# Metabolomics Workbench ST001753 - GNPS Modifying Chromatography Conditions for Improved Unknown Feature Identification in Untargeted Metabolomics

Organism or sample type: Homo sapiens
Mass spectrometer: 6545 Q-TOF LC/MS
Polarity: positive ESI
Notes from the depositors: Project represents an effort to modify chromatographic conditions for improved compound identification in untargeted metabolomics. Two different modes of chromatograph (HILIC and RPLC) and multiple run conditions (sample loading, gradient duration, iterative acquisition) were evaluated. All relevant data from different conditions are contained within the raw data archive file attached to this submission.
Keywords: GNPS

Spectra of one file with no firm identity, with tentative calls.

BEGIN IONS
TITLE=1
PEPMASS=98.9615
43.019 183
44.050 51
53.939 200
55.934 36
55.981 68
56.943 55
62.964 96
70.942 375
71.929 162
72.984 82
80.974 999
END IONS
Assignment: Likely inorganic or metal-containing ion.

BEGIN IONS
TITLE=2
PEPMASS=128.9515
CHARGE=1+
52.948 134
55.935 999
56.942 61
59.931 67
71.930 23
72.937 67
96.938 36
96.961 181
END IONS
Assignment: Likely inorganic or metal-containing ion.

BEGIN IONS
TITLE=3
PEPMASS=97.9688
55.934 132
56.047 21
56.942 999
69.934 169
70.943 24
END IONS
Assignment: Likely inorganic or metal-containing ion.

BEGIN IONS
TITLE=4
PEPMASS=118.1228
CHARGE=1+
44.050 429 C2H6N+ (loss of C4H10O)
45.034 185 C2H5O+ (loss of C4H11N)
46.065 49 C2H8N+ (loss of C4H8O)
55.934 34
58.066 707 C3H8N+ (loss of C3H8O)
59.073 999
72.081 333 C4H10N+ (loss of C2H6O)
72.938 123
74.096 125 C4H12N+ (loss of C2H4O)
76.933 22
100.112 218 C6H14N+ (loss of H2O)
118.122 129 precursor
END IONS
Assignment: [M+H]+ of C6H15NO, probably N,N-Diethylethanolamine, CCN(CC)CCO. Likely class: Organonitrogen compounds.
Possible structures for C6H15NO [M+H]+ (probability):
80% N,N-Diethylethanolamine, CCN(CC)CCO
20% not listed

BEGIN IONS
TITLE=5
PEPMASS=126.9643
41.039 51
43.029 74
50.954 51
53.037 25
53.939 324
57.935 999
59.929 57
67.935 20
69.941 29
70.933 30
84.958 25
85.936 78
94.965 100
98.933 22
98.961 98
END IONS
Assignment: Likely inorganic or metal-containing ion.

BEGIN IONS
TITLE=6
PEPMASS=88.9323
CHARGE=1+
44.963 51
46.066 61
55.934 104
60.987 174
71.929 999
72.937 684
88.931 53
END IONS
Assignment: Likely inorganic or metal-containing ion.

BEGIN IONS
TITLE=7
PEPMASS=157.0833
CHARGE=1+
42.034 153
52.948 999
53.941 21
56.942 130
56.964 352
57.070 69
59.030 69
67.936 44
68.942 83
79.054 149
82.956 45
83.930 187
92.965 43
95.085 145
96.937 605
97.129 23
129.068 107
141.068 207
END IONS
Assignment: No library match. No formula scored well. Small ions: 95.085 C7H11+, 57.070 C4H9+.

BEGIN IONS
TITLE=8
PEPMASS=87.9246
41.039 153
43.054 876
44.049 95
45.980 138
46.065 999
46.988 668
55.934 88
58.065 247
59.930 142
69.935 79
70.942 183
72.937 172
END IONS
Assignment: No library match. No formula scored well. Losses from the precursor: CO to 59.930.

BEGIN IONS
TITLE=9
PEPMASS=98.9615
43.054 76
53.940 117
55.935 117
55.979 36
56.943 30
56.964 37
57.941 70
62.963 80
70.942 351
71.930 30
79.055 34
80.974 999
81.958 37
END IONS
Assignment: Likely inorganic or metal-containing ion.

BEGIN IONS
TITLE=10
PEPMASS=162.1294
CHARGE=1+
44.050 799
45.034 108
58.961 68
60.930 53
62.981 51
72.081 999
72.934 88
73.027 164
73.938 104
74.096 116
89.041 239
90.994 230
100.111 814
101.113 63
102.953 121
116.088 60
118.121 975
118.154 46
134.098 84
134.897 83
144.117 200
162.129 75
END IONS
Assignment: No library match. No formula scored well. Small ions: 100.111 C6H14N+, 74.096 C4H12N+, 72.081 C4H10N+, 44.050 C2H6N+.

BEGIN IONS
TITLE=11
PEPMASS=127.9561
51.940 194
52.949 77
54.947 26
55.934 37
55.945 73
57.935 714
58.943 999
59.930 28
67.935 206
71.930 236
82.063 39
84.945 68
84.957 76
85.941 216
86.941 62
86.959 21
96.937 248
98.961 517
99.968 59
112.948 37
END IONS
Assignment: Likely inorganic or metal-containing ion.

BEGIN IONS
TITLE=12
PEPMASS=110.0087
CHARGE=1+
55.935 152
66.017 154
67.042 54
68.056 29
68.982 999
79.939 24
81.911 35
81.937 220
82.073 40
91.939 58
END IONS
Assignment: Likely inorganic or metal-containing ion.

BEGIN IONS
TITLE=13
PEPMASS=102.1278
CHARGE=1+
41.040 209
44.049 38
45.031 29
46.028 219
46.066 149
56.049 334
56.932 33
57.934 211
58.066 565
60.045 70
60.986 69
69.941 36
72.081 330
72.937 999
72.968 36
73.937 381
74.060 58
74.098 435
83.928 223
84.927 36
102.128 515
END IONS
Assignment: C6H16N+; most likely C6H15N as [M+H]+. No structure assigned.

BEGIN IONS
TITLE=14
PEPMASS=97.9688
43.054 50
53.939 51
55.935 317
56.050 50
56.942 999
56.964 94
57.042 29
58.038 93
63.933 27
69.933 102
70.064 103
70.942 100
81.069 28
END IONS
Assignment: Likely inorganic or metal-containing ion.

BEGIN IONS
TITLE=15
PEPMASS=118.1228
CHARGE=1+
42.034 31
44.050 418 C2H6N+ (loss of C4H10O)
45.034 138 C2H5O+ (loss of C4H11N)
46.066 31
58.065 563 C3H8N+ (loss of C3H8O)
59.073 999
67.935 29
71.929 51
72.081 303 C4H10N+ (loss of C2H6O)
72.938 77
74.097 87 C4H12N+ (loss of C2H4O)
100.112 251 C6H14N+ (loss of H2O)
118.123 112 precursor
END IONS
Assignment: [M+H]+ of C6H15NO, probably N,N-Diethylethanolamine, CCN(CC)CCO. Likely class: Organonitrogen compounds.
Possible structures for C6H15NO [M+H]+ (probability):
80% N,N-Diethylethanolamine, CCN(CC)CCO
20% not listed

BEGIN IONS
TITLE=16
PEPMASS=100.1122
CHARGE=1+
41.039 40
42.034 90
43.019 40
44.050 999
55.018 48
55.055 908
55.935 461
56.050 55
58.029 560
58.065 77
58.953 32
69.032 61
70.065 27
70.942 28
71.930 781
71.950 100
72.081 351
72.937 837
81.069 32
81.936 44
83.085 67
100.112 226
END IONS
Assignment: C6H14N+; most likely C6H13N as [M+H]+. No structure assigned.

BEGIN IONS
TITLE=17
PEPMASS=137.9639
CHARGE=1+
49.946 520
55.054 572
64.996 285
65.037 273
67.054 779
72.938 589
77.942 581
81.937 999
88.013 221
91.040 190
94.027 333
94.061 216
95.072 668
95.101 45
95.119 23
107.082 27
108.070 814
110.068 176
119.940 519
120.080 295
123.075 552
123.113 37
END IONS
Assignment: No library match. No formula scored well. Losses from the precursor: C2H4O2 to 77.942.

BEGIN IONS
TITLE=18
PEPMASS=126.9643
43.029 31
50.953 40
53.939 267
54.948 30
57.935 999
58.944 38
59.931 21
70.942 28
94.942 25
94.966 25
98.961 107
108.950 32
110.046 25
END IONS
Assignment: Likely inorganic or metal-containing ion.

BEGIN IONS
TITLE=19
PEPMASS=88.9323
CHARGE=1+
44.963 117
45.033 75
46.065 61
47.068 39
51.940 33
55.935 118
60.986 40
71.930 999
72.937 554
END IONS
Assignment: Likely inorganic or metal-containing ion.

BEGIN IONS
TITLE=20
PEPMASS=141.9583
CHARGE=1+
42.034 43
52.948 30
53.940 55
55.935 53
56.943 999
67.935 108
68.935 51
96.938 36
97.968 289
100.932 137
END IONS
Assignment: Likely inorganic or metal-containing ion.

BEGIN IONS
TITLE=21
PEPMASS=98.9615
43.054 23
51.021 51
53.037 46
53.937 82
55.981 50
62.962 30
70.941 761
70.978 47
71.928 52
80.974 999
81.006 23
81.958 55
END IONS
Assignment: Likely inorganic or metal-containing ion.

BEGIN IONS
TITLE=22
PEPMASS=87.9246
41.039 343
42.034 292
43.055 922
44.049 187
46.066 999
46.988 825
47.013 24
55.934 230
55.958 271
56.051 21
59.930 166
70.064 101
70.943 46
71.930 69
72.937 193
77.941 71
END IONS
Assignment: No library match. No formula scored well. Losses from the precursor: CO to 59.930.
